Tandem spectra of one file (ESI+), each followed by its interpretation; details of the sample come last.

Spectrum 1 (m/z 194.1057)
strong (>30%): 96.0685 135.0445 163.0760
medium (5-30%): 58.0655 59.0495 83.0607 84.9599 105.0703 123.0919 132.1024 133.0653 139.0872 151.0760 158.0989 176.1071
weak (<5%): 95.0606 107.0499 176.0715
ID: Small ions: 151.0760 C9H11O2+, 139.0872 C7H11N2O+, 123.0919 C7H11N2+, 83.0607 C4H7N2+, 59.0495 C3H7O+, 58.0655 C3H8N+. Formula: undetermined. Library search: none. It comes off at 608 s.

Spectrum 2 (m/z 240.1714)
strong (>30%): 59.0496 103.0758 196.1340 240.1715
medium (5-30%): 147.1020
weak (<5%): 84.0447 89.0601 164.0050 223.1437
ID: The ion is C12H22N3O2+. A better scan would help confirm this. Confidence 0.94. It comes off at 610 s.
Assigned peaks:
59.0496 = C3H7O+
84.0447 = C4H6NO+
103.0758 = C5H11O2+
196.1340 = C11H18NO2+
240.1715 = C12H22N3O2+ precursor

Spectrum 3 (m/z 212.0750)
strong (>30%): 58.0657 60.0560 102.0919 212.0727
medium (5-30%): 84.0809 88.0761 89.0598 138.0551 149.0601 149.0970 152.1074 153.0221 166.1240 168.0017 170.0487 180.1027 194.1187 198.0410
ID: Small ions: 152.1074 C9H14NO+, 149.0970 C10H13O+, 138.0551 C7H8NO2+, 88.0761 C4H10NO+, 84.0809 C5H10N+, 58.0657 C3H8N+. Formula: undetermined. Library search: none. It comes off at 610 s.

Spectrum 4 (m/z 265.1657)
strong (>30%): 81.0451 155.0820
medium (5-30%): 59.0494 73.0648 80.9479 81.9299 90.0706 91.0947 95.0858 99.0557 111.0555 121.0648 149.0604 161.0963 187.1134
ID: Small ions: 155.0820 C7H11N2O2+, 111.0555 C5H7N2O+, 99.0557 C4H7N2O+, 81.0451 C4H5N2+, 73.0648 C4H9O+, 59.0494 C3H7O+. Formula: undetermined. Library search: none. It comes off at 611 s.

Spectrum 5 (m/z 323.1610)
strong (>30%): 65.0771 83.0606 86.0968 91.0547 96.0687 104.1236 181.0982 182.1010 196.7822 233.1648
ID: C16H23N2O5+; most likely C16H22N2O5 as [M+H]+. No structure assigned. A better scan would help confirm this. Confidence 0.88. It comes off at 615 s.
Assigned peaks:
83.0606 = C4H7N2+
86.0968 = C5H12N+
91.0547 = C7H7+
181.0982 = C9H13N2O2+
233.1648 = C14H21N2O+

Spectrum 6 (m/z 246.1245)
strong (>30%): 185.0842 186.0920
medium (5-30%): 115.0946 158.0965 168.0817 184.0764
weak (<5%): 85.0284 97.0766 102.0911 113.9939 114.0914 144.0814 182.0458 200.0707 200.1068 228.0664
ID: Tentative formulas, best first: C13H16N3O2+ (score 0.86, explains 71%). If right, neutral C13H15N3O2, [M+H]+. Under C13H16N3O2+: fragments: 200.0707 C12H10NO2+, 186.0920 C12H12NO+, 184.0764 C12H10NO+, 168.0817 C12H10N+, 158.0965 C11H12N+, 144.0814 C10H10N+, 114.0914 C6H12NO+, 97.0766 C5H9N2+, 85.0284 C4H5O2+. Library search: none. It comes off at 616 s.

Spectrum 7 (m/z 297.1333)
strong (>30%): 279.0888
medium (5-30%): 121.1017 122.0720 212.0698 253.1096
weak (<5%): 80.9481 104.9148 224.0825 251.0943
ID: Small ions: 122.0720 C6H8N3+, 121.1017 C9H13+. Formula: undetermined. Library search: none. It comes off at 621 s.

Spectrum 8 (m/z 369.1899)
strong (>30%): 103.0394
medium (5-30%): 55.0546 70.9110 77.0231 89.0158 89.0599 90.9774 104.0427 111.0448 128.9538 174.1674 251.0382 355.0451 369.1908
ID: Small ions: 111.0448 C6H7O2+, 103.0394 C4H7O3+, 89.0599 C4H9O2+, 77.0231 C2H5O3+, 55.0546 C4H7+. Formula: undetermined. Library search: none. It comes off at 623 s.

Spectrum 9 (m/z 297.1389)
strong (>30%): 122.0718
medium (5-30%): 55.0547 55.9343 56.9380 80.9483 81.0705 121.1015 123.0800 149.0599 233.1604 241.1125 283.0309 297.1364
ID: Tentative formulas, best first: C13H21N4O2S+ (score 0.51, explains 60%). If right, neutral C13H20N4O2S, [M+H]+. Under C13H21N4O2S+: fragments: 241.1125 C10H17N4OS+, 149.0599 C9H9O2+, 123.0800 C8H11O+, 122.0718 C6H8N3+, 121.1015 C9H13+, 81.0705 C6H9+, 55.0547 C4H7+. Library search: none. It comes off at 625 s.

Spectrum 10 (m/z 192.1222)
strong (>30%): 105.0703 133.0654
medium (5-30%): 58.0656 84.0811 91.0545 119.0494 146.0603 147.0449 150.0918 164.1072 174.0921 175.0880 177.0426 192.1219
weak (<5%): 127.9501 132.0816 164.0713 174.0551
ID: Small ions: 84.0811 C5H10N+, 58.0656 C3H8N+. Formula: undetermined. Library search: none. It comes off at 628 s.

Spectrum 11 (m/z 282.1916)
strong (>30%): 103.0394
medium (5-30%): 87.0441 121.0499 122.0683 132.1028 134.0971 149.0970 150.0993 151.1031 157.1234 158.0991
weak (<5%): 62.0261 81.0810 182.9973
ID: Tentative composition C12H28NO6+. This ion alone may not settle the call. Confidence 0.58. It comes off at 630 s.
Assigned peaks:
87.0441 = C4H7O2+
103.0394 = C4H7O3+
121.0499 = C4H9O4+
149.0970 = C10H13O+
157.1234 = C9H17O2+

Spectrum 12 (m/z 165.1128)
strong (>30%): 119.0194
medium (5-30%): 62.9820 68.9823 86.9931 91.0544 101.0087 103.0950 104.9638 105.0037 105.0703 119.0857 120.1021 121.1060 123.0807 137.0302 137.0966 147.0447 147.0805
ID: Tentative composition C7H17O4+. The call may need more than this one scan. Some main peaks are unassigned, so the spectrum may be mixed. It comes off at 631 s.

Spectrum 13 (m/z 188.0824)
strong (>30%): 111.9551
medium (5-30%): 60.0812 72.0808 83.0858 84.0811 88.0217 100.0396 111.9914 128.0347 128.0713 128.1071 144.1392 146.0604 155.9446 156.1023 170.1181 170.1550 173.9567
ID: Small ions: 128.1071 C7H14NO+, 84.0811 C5H10N+, 83.0858 C6H11+, 72.0808 C4H10N+, 60.0812 C3H10N+. Formula: undetermined. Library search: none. It comes off at 632 s.

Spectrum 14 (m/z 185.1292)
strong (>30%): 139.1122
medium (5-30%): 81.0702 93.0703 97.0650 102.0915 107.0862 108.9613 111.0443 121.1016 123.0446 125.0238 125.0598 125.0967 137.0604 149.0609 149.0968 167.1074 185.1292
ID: Tentative composition C9H17N2O2+. The call may need more than this one scan. It comes off at 638 s.

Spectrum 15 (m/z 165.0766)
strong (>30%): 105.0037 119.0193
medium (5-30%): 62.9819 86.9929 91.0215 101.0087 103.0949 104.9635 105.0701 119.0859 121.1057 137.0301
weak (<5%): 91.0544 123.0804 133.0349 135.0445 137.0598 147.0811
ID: Formula: undetermined. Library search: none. It comes off at 641 s.

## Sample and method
Mass spectrometer: Q Exactive
Preparation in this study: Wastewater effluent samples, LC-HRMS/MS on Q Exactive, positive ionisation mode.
Material: wastewater effluent
Method: positive mode LC-MS/MS Q Exactive
Data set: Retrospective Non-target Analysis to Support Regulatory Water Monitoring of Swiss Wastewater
Keywords: wastewater, wastewater effluent
MassIVE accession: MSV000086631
